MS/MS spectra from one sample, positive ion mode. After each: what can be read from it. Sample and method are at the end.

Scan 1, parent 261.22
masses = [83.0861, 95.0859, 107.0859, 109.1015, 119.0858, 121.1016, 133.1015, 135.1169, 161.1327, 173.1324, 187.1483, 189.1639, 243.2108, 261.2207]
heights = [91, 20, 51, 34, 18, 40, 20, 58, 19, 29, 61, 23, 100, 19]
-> By mass alone: 173.1324 C13H17+, 161.1327 C12H17+, 135.1169 C10H15+, 133.1015 C10H13+, 121.1016 C9H13+, 119.0858 C9H11+, 109.1015 C8H13+, 107.0859 C8H11+, 95.0859 C7H11+, 83.0861 C6H11+. No formula scored well. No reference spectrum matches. Retention time: 8.4 min.

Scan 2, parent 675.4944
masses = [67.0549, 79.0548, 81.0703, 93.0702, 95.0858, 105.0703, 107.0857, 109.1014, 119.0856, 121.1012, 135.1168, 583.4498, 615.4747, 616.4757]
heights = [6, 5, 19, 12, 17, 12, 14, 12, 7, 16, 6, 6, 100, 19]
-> By mass alone: 135.1168 C10H15+, 121.1012 C9H13+, 119.0856 C9H11+, 109.1014 C8H13+, 107.0857 C8H11+, 105.0703 C8H9+, 95.0858 C7H11+, 93.0702 C7H9+, 81.0703 C6H9+, 79.0548 C6H7+. No formula scored well. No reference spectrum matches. Retention time: 8.5 min.

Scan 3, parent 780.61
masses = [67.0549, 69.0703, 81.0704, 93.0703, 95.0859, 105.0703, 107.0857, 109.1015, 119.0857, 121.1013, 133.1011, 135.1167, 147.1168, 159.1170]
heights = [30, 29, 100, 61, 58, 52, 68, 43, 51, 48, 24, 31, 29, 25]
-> By mass alone: 159.1170 C12H15+, 147.1168 C11H15+, 135.1167 C10H15+, 133.1011 C10H13+, 121.1013 C9H13+, 119.0857 C9H11+, 109.1015 C8H13+, 107.0857 C8H11+, 105.0703 C8H9+, 95.0859 C7H11+, 93.0703 C7H9+, 81.0704 C6H9+, 69.0703 C5H9+, 67.0549 C5H7+. No formula scored well. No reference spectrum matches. Retention time: 8.9 min.

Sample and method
Sample origin: Euphorbiaceae
MS platform: Q-Exactive Plus
Preparation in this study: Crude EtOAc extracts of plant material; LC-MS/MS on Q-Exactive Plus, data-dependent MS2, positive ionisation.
Material: plant crude extract
Setting: New Caledonia
Extract: ethyl acetate
Method: Q-Exactive Plus, ddMS2, positive mode
Title: New Caledonian Euphorbiaceae part2
